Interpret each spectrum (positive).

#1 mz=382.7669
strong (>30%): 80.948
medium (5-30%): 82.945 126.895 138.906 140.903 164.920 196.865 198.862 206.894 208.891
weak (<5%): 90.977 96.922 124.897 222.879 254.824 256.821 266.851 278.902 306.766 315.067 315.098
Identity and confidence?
Reads as inorganic or metal-containing ion. tR 46 s.

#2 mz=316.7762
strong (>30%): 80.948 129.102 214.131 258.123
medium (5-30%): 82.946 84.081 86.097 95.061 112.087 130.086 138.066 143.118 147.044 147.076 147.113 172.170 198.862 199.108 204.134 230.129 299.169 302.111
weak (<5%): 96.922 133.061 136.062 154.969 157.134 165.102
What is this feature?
Reads as inorganic or metal-containing ion. A better scan would help confirm this. tR 48 s.

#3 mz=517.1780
strong (>30%): 84.045 [C4H6NO+] 130.050 [C5H8NO3+] 168.065 [C8H10NO3+] 196.060 [C9H10NO4+] 213.087 [C9H13N2O4+] 241.082 [C10H13N2O5+] 259.092 [C10H15N2O6+] 471.172 [C19H27N4O10+ (loss of CH2O2)]
medium (5-30%): 102.055 [C4H8NO2+] 122.060 [C7H8NO+] 129.066 [C5H9N2O2+] 147.077 [C5H11N2O3+] 150.055 [C8H8NO2+] 195.076 [C9H11N2O3+] 214.071 [C9H12NO5+] 258.108 [C10H16N3O5+] 276.119 [C10H18N3O6+] 297.108 324.119 [C14H18N3O6+] 325.104 [C14H17N2O7+] 342.129 370.124 [C15H20N3O8+] 388.134 408.142 [C18H22N3O8+] 453.158 454.146 [C19H24N3O10+ (loss of CH5NO2)] 499.166
weak (<5%): 435.150 [C18H27O12+ (loss of C2H2N4)]
Which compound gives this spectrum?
Ion formula probably C20H29N4O12+. tR 55 s.

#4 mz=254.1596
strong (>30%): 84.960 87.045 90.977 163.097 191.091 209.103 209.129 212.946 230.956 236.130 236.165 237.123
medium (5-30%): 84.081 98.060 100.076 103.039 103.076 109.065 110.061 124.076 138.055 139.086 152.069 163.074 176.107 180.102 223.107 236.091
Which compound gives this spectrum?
Ion formula C10H24NO6+; adduct and structure open. A better scan would help confirm this. tR 105 s.

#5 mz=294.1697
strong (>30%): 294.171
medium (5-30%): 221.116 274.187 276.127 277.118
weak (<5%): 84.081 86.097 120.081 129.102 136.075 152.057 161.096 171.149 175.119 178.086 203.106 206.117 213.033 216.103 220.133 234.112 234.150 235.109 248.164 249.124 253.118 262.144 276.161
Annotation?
Ion formula probably C16H24NO4+. tR 129 s.

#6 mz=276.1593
strong (>30%): 276.160 [C16H22NO3+ (precursor)]
weak (<5%): 84.081 [C5H10N+] 85.029 [C4H5O2+] 86.097 [C5H12N+] 91.055 [C7H7+] 95.050 [C6H7O+] 97.066 [C6H9O+] 120.081 [C8H10N+] 127.039 [C6H7O3+] 129.103 132.102 [C6H14NO2+] 137.060 [C8H9O2+] 143.118 145.061 189.124 214.159 [C15H20N+ (loss of CH2O3)] 216.102 [C13H14NO2+ (loss of C3H8O)] 216.139 [C14H18NO+ (loss of C2H4O2)] 230.118 [C14H16NO2+ (loss of C2H6O)] 230.154 [C15H20NO+ (loss of CH2O2)] 231.115 232.133 240.139 [C16H18NO+ (loss of 2 H2O)] 258.113 258.126 [C16H18O3+•] 258.148 259.108 259.146
Identity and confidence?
Ion formula C16H22NO3+; adduct and structure open. tR 130 s.
Ranked candidates for C16H21NO3 [M+H]+: Annotine, CC12CC34C5CCCN3CC=CC4(O)C1CC5OC2=O 0.14; CN1C2CCC1C(C(=O)O)C(O)C2Cc1ccccc1 0.03; other 0.83

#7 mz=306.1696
strong (>30%): 306.170 [C17H24NO4+ (precursor)]
weak (<5%): 84.081 [C5H10N+] 86.097 [C5H12N+] 95.050 [C6H7O+] 96.081 [C6H10N+] 98.061 [C5H8NO+] 110.060 [C6H8NO+] 119.086 [C9H11+] 120.081 [C8H10N+] 123.080 [C8H11O+] 150.092 [C9H12NO+] 202.123 [C13H16NO+] 232.134 [C14H18NO2+ (loss of C3H6O2)] 243.135 244.134 [C15H18NO2+ (loss of C2H6O2)] 245.128 246.113 [C14H16NO3+ (loss of C3H8O)] 246.148 253.107 261.124 265.119 270.150 [C17H20NO2+ (loss of 2 H2O)] 274.144 [C16H20NO3+ (loss of CH4O)] 288.131 288.161 [C17H22NO3+ (loss of H2O)] 288.196 289.118 289.153
Which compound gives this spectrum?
Ion formula probably C17H24NO4+. tR 136 s.

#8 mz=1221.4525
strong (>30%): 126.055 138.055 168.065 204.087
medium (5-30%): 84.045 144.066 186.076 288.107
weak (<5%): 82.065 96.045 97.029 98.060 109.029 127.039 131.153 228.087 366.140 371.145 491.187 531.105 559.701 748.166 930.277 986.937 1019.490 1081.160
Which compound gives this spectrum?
By mass alone: 144.066 C6H10NO3+, 138.055 C7H8NO2+, 126.055 C6H8NO2+, 84.045 C4H6NO+. tR 162 s.

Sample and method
Source given for the study: environmental samples
MS platform: Q Exactive
Preparation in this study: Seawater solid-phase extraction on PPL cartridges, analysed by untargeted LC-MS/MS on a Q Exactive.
Extract: PPL solid-phase extraction
Material: coastal sea water DOM
Project: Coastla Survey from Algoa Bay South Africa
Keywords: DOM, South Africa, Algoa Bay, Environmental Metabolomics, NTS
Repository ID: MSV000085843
